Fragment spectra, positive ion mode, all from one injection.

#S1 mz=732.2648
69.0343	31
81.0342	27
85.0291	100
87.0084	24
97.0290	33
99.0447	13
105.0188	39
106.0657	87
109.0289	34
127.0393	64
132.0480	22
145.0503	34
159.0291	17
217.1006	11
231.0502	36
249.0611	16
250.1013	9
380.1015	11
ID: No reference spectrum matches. Formula: undetermined. By mass alone: 159.0291 C6H7O5+, 145.0503 C6H9O4+, 127.0393 C6H7O3+, 109.0289 C6H5O2+, 106.0657 C7H8N+, 105.0188 C3H5O4+, 99.0447 C5H7O2+, 97.0290 C5H5O2+, 87.0084 C3H3O3+. Collision energy 27.5.

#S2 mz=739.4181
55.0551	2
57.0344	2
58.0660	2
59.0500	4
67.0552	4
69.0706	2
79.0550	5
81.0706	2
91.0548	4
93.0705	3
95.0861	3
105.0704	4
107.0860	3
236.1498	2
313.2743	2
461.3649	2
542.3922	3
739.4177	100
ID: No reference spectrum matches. Formula: undetermined. By mass alone: 107.0860 C8H11+, 105.0704 C8H9+, 95.0861 C7H11+, 93.0705 C7H9+, 91.0548 C7H7+. Often a marker: 91.0548 (benzyl or tropylium); isomers are possible. Collision energy 27.5.

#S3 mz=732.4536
57.0344	25 C3H5O+
67.0551	65 C5H7+
79.0550	81 C6H7+
81.0343	97 C5H5O+
81.0707	61 C6H9+
91.0549	47 C7H7+
93.0705	78 C7H9+
95.0498	35 C6H7O+
95.0862	40 C7H11+
105.0703	42 C8H9+
107.0861	30 C8H11+
119.0858	26 C9H11+
121.1015	36 C9H13+
135.1169	25 C10H15+
267.1596	100 C15H23O4+
307.2269	86 C19H31O3+
499.3428	56
517.3530	38
ID: Tentative composition C37H66NO13+. Collision energy 27.5.

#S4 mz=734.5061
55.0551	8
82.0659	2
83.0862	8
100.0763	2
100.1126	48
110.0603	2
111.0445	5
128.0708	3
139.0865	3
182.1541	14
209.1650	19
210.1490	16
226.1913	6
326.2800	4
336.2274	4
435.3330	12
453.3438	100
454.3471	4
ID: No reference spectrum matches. Formula: undetermined. By mass alone: 100.1126 C6H14N+, 83.0862 C6H11+. Collision energy 27.5.

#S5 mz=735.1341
68.9980	14 C3HO2+
117.0338	12 C8H5O+
135.0442	18 C8H7O2+
137.0235	17 C7H5O3+
145.0286	17 C9H5O2+
147.0441	27 C9H7O2+
163.0391	100 C9H7O3+
175.0392	22 C10H7O3+
177.0549	14 C10H9O3+
187.0385	10 C11H7O3+
203.0340	24 C11H7O4+
205.0497	16 C11H9O4+
231.0648	13 C13H11O4+
245.0446	21 C13H9O5+
271.0240	10
379.0818	15 C21H15O7+
381.0975	19 C21H17O7+
407.0763	16 C22H15O8+
ID: Tentatively Phellinstatin, O=c1cc(O)cc(C2c3c(cc(C=Cc4cc(O)c(O)cc4-c4c(O)cc(C=Cc5ccc(O)c(O)c5)oc4=O)oc3=O)OC2c2ccc(O)c(O)c2)o1 (C39H26O15, [M+H]+). Collision energy 27.5.
Candidates for C39H26O15 [M+H]+, with the chance of each: Phellinstatin, O=c1cc(O)cc(C2c3c(cc(C=Cc4cc(O)c(O)cc4-c4c(O)cc(C=Cc5ccc(O)c(O)c5)oc4=O)oc3=O)OC2c2ccc(O)c(O)c2)o1 (56%) | other (44%)

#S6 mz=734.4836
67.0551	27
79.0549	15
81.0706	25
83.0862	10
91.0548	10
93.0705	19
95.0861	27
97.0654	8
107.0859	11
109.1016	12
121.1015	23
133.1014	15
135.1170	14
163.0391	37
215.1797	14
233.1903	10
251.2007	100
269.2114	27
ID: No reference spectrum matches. Candidate ion formulas, none certain: C41H68NO10+ 0.68. Assuming C41H68NO10+: assigned ions: 269.2114 C16H29O3+, 251.2007 C16H27O2+, 233.1903 C16H25O+, 215.1797 C16H23+, 163.0391 C9H7O3+, 135.1170 C10H15+, 133.1014 C10H13+, 121.1015 C9H13+, 109.1016 C8H13+, 107.0859 C8H11+, 97.0654 C6H9O+, 95.0861 C7H11+, 93.0705 C7H9+, 91.0548 C7H7+, 83.0862 C6H11+, 81.0706 C6H9+, 79.0549 C6H7+, 67.0551 C5H7+. Collision energy 27.5.

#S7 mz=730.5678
57.0708	30 C4H9+
67.0551	7 C5H7+
69.0707	6 C5H9+
71.0863	29 C5H11+
73.0656	10 C4H9O+
81.0705	7 C6H9+
83.0862	6 C6H11+
85.1019	20 C6H13+
87.0448	9 C4H7O2+
89.0604	100 C4H9O2+
95.0860	7 C7H11+
97.1017	7 C7H13+
117.0914	9 C6H13O2+
133.0861	52 C6H13O3+
177.1123	21 C8H17O4+
221.1386	5 C10H21O5+
251.2007	7 C16H27O2+
299.2945	6 C19H39O2+
ID: Tentatively CCCCCCCCCCCCCCCOCCOCCOCCOCCOCCOCCOCCOCCOCCOCCOCCO or a related isomer (C37H76O12, [M+NH4]+). Likely class: Organooxygen compounds. Collision energy 27.5.
Candidates for C37H76O12 [M+NH4]+, with the chance of each: CCCCCCCCCCCCCCCOCCOCCOCCOCCOCCOCCOCCOCCOCCOCCOCCO (37%) | other (63%)

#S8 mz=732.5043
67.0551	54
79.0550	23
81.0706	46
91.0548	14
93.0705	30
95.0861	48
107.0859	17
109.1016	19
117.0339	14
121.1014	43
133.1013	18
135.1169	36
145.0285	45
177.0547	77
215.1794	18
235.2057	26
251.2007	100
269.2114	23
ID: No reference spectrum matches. Formula: undetermined. By mass alone: 135.1169 C10H15+, 133.1013 C10H13+, 121.1014 C9H13+, 109.1016 C8H13+, 107.0859 C8H11+, 95.0861 C7H11+, 93.0705 C7H9+, 91.0548 C7H7+, 81.0706 C6H9+. Collision energy 27.5.

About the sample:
Species named by the depositors: Adiantum capillus-veneris
Instrument: Q Exactive
Dataset: Reference metabolome of Adiantum capillus-veneris, several tissues, redundant spectra removed
